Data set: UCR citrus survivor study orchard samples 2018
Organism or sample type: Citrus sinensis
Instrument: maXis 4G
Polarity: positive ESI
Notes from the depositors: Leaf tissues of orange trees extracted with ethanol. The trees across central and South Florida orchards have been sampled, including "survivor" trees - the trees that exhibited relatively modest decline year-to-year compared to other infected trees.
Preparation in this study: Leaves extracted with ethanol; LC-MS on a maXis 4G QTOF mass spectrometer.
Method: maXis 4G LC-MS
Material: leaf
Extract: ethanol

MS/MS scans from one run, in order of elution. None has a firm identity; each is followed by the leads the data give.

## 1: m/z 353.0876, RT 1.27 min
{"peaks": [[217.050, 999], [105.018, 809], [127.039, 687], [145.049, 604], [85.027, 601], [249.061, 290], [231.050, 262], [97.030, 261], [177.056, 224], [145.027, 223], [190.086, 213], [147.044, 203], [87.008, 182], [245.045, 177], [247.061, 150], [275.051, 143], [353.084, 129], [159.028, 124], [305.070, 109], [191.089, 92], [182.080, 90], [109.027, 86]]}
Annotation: Tentative composition C16H17O9+.
Peaks:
- m/z 353.084 C16H17O9+ (precursor)
- m/z 249.061 C9H13O8+
- m/z 247.061 C13H11O5+
- m/z 231.050 C9H11O7+
- m/z 217.050 C12H9O4+
- m/z 159.028 C6H7O5+
- m/z 147.044 C9H7O2+
- m/z 145.049 C6H9O4+
- m/z 145.027 C9H5O2+
- m/z 127.039 C6H7O3+
- m/z 109.027 C6H5O2+
- m/z 105.018 C3H5O4+
- m/z 87.008 C3H3O3+
- m/z 85.027 C4H5O2+

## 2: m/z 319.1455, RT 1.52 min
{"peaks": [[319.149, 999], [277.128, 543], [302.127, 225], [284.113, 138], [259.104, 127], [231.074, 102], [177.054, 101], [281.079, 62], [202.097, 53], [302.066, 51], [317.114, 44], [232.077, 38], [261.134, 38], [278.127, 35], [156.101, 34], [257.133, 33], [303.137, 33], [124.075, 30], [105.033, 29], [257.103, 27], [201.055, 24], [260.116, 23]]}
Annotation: Low-mass fragments fit 124.075 C7H10NO+, 105.033 C7H5O+. No confident formula. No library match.

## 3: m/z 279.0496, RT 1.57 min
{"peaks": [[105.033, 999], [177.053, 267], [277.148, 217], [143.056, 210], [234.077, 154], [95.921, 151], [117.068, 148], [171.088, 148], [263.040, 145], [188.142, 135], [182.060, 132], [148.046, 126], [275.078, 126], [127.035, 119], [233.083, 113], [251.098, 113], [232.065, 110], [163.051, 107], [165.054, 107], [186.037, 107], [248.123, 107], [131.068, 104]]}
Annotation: Tentative composition C13H11O7+. This scan alone may not settle the call. Much of the strong signal is not assigned to this ion.

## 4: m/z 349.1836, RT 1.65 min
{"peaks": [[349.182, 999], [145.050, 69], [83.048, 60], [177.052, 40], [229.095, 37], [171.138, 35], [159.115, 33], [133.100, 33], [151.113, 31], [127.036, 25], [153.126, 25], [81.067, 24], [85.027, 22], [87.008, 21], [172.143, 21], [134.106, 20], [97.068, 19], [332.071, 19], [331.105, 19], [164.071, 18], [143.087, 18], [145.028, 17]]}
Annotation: Low-mass fragments fit 171.138 C10H19O2+, 87.008 C3H3O3+. No confident formula. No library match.

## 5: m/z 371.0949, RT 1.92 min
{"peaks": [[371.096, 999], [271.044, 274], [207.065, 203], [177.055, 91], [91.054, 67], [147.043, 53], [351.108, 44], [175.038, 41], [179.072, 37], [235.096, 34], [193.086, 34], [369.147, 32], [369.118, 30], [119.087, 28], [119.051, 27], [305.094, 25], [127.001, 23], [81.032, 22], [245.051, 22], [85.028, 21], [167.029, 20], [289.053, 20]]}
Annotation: Tentative composition C14H20NaO10+.
Peaks:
- m/z 371.096 C14H20NaO10+ (precursor)
- m/z 289.053 C9H14NaO9+ (loss of C5H6O)
- m/z 271.044 C11H11O8+
- m/z 235.096 C13H15O4+
- m/z 207.065 C11H11O4+
- m/z 193.086 C11H13O3+
- m/z 177.055 C10H9O3+
- m/z 175.038 C10H7O3+
- m/z 127.001 C3H4NaO4+
- m/z 91.054 C7H7+
- m/z 85.028 C4H5O2+

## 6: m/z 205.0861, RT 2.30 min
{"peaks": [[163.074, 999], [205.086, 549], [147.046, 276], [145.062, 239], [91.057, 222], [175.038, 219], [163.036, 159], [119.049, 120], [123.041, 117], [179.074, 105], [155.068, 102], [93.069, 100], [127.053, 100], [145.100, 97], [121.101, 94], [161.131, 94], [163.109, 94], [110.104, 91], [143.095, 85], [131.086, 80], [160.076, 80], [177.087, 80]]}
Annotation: Tentative composition C12H13O3+.
Peaks:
- m/z 205.086 C12H13O3+ (precursor)
- m/z 175.038 C10H7O3+ (loss of C2H6)
- m/z 163.074 C10H11O2+ (loss of C2H2O)
- m/z 131.086 C10H11+ (loss of C2H2O3)
- m/z 121.101 C9H13+ (loss of C3O3)
- m/z 119.049 C8H7O+ (loss of C4H6O2)
- m/z 93.069 C7H9+

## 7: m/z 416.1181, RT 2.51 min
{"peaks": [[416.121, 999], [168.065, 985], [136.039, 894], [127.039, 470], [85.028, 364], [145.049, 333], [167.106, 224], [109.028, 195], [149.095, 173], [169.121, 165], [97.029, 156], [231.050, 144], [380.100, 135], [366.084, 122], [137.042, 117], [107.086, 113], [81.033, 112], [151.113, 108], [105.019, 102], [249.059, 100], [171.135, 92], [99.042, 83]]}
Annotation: Low-mass fragments fit 168.065 C8H10NO3+, 127.039 C6H7O3+, 109.028 C6H5O2+, 107.086 C8H11+, 97.029 C5H5O2+, 85.028 C4H5O2+, 81.033 C5H5O+. No confident formula. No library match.

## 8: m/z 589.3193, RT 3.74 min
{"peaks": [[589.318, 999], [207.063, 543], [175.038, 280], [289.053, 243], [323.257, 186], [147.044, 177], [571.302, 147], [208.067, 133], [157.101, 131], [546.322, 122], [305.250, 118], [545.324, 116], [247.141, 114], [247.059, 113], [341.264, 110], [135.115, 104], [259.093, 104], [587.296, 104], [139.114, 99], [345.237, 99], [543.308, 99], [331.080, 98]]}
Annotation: No confident formula. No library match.
